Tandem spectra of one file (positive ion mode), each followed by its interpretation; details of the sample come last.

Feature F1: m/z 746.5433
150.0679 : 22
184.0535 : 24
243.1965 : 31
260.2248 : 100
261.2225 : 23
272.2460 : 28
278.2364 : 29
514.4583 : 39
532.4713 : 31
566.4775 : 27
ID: Precursor loses C6H12O6 to 566.4775. Eluted at 6.3 min.

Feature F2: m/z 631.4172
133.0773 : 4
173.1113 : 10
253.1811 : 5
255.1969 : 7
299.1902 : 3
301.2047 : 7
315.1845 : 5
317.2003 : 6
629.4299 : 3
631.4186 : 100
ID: Best ion formula, uncertain: C35H60NaO8+. A better scan would help confirm this. Eluted at 6.2 min.

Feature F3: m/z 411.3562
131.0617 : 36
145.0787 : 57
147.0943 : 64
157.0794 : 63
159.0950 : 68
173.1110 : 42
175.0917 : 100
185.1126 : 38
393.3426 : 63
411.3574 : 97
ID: No confident match or formula. Eluted at 6.2 min.

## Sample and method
Organism: Trachymyrmex septentrionalis and its fungal garden
Mass spectrometer: impact HD
Latitude and longitude as deposited: 34.61 N, 78.62 W
Extract: dichloromethane:methanol 2:1
Material: fungus garden
Dataset: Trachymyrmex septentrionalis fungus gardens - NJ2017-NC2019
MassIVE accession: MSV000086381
